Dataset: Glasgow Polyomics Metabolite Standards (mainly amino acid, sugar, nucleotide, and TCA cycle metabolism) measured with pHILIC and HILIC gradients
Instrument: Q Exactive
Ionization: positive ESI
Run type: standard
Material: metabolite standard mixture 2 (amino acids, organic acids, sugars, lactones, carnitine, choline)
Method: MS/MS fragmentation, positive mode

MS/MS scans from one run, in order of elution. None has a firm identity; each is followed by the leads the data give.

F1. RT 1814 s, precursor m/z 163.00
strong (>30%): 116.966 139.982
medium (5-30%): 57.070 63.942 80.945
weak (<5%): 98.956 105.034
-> Reads as inorganic or metal-containing ion.

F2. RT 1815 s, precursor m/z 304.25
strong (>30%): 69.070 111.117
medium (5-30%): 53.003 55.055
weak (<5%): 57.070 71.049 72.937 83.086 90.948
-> Low-mass fragments fit 111.117 C8H15+, 69.070 C5H9+, 55.055 C4H7+. No formula scored well. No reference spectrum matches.

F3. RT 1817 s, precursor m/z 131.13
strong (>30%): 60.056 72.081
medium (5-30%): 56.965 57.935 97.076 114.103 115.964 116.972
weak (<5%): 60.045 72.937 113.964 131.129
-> Low-mass fragments fit 114.103 C5H12N3+, 72.081 C4H10N+. No formula scored well. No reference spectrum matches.

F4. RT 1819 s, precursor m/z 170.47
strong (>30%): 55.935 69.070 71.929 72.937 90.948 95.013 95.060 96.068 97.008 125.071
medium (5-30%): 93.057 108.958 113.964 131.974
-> No formula scored well. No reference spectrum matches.

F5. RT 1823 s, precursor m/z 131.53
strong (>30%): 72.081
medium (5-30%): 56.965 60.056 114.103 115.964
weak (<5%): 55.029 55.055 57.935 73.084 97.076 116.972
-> No formula scored well. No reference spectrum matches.

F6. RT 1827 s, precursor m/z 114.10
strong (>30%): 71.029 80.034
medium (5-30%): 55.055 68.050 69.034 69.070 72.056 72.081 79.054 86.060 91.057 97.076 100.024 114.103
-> No formula scored well. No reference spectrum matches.

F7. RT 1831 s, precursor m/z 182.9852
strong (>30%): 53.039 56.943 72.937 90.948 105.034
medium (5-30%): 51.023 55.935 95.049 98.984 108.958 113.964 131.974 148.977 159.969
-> Low-mass fragments fit 51.023 C4H3+. No formula scored well. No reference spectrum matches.

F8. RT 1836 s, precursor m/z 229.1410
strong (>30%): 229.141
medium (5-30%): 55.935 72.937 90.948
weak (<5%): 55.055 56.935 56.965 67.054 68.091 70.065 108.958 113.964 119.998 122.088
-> Low-mass fragments fit 70.065 C4H8N+. No formula scored well. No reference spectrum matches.

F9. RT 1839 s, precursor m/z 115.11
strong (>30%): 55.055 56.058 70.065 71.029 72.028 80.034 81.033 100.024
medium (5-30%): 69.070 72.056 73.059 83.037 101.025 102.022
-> Low-mass fragments fit 72.056 C2H6N3+, 70.065 C4H8N+, 69.070 C5H9+, 55.055 C4H7+. No formula scored well. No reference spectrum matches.

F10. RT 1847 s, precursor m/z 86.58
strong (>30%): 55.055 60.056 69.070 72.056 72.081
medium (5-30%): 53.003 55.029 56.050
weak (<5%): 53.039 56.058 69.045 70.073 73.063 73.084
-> No formula scored well. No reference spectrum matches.

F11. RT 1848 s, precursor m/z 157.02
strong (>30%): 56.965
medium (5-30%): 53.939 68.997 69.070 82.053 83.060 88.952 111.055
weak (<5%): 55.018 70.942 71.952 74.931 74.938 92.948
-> No formula scored well. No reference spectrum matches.

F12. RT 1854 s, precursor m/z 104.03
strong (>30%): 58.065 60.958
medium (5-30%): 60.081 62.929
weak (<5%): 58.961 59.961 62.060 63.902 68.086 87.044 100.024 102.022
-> No formula scored well. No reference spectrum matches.

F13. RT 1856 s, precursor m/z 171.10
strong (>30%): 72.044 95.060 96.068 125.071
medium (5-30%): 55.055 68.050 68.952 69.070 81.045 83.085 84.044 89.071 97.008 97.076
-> Low-mass fragments fit 125.071 C6H9N2O+, 97.076 C5H9N2+, 95.060 C5H7N2+, 83.085 C6H11+, 69.070 C5H9+, 55.055 C4H7+. No formula scored well. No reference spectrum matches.

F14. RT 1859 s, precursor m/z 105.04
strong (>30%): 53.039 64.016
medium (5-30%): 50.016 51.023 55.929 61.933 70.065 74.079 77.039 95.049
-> No formula scored well. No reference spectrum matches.

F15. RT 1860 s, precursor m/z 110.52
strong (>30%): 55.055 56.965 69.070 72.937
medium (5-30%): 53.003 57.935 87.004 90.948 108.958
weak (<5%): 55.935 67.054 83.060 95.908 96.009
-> No formula scored well. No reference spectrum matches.

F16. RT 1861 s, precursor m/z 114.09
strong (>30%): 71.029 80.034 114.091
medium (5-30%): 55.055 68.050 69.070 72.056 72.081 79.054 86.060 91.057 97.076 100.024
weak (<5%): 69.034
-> Low-mass fragments fit 86.060 C4H8NO+, 72.081 C4H10N+, 72.056 C2H6N3+, 69.070 C5H9+, 69.034 C4H5O+, 68.050 C4H6N+, 55.055 C4H7+. No formula scored well. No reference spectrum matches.

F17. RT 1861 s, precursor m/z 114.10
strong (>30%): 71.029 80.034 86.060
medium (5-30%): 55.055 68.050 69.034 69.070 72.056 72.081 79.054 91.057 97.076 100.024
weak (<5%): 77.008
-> No formula scored well. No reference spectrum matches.

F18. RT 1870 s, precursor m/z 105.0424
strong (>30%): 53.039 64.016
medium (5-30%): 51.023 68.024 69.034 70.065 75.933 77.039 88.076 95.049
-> Low-mass fragments fit 53.039 C4H5+, 51.023 C4H3+. No formula scored well. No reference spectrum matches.

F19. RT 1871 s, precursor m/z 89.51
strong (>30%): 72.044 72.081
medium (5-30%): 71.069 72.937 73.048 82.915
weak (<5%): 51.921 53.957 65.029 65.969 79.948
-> No formula scored well. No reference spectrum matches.

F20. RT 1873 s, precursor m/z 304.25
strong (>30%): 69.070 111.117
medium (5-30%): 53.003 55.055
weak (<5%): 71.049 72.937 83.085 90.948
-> Low-mass fragments fit 111.117 C8H15+, 69.070 C5H9+, 55.055 C4H7+. No formula scored well. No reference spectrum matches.

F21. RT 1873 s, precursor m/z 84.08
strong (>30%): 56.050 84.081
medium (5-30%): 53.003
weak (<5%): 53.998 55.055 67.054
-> Low-mass fragments fit 67.054 C5H7+, 56.050 C3H6N+. No formula scored well. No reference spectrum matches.

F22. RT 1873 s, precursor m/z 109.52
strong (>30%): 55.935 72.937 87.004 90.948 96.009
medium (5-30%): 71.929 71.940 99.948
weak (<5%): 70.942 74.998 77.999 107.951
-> Reads as inorganic or metal-containing ion.

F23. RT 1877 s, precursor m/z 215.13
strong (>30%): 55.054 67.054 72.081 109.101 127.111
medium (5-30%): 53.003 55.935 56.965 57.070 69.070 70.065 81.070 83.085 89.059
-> Low-mass fragments fit 109.101 C8H13+, 83.085 C6H11+, 81.070 C6H9+, 72.081 C4H10N+, 70.065 C4H8N+, 69.070 C5H9+, 67.054 C5H7+, 57.070 C4H9+, 55.054 C4H7+. No formula scored well. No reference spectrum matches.

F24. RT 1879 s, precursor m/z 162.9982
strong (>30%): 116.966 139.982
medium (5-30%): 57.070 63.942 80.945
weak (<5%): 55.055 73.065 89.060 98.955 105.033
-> Reads as inorganic or metal-containing ion.

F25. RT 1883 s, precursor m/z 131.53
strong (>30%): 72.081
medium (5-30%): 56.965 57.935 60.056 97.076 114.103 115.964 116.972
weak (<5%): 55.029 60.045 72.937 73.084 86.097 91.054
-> No formula scored well. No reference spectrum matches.

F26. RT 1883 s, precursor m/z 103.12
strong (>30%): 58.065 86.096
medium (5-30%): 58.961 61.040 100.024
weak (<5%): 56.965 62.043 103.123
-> No formula scored well. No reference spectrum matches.

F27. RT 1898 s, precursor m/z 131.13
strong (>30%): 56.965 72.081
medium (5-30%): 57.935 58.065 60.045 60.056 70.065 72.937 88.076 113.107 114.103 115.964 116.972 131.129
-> Low-mass fragments fit 114.103 C5H12N3+, 88.076 C4H10NO+, 72.081 C4H10N+, 70.065 C4H8N+, 60.045 C2H6NO+, 58.065 C3H8N+. No formula scored well. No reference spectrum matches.

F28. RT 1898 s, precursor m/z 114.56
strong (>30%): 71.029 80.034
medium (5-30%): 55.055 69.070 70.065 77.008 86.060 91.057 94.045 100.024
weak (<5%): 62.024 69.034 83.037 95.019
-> No formula scored well. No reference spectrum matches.

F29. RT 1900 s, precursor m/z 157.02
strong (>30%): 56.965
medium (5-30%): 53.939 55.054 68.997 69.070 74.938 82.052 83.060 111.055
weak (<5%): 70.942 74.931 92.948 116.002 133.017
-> No formula scored well. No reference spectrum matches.
